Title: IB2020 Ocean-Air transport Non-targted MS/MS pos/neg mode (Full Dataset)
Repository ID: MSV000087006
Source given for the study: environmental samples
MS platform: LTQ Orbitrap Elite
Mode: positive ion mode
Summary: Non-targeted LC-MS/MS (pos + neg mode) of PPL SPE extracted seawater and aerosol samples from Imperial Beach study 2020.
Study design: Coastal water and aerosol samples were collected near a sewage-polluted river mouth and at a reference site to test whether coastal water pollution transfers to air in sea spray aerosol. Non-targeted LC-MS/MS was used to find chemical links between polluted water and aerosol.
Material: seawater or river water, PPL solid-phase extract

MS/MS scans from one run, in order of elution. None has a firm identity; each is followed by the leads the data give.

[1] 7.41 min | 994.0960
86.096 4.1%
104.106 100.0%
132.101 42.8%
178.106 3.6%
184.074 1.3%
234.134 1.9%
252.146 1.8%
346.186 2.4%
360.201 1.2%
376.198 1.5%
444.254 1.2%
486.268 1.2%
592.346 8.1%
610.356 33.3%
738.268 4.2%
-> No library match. No formula scored well. By mass alone: 132.101 C6H14NO2+, 104.106 C5H14NO+.

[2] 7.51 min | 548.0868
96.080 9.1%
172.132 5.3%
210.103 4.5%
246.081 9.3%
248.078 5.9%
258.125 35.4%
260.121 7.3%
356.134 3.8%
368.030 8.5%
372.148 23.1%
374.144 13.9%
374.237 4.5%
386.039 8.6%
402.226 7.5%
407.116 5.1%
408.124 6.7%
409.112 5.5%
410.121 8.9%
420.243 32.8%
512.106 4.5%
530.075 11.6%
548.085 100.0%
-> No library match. No formula scored well. Losses from the precursor: H2O to 530.075. By mass alone: 172.132 C9H18NO2+, 96.080 C6H10N+.

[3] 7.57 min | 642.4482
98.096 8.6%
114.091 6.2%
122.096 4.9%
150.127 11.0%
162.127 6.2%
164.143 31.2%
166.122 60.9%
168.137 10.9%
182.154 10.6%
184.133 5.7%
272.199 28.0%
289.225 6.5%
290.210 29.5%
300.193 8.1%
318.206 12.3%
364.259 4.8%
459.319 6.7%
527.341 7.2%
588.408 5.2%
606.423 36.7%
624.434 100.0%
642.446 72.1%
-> Ion formula probably C37H60N3O6+.
Fragment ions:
- 642.446 C37H60N3O6+ (precursor)
- 624.434 C37H58N3O5+ (loss of H2O)
- 606.423 C37H56N3O4+ (loss of 2 H2O)
- 459.319 C27H43N2O4+ (loss of C10H17NO2)
- 364.259 C20H34N3O3+
- 318.206 C19H28NO3+
- 300.193 C19H26NO2+
- 290.210 C18H28NO2+
- 289.225 C18H29N2O+
- 272.199 C18H26NO+
- 184.133 C10H18NO2+
- 182.154 C11H20NO+
- 168.137 C10H18NO+
- 166.122 C10H16NO+
- 164.143 C11H18N+
- 162.127 C11H16N+
- 150.127 C10H16N+
- 122.096 C8H12N+
- 114.091 C6H12NO+
- 98.096 C6H12N+
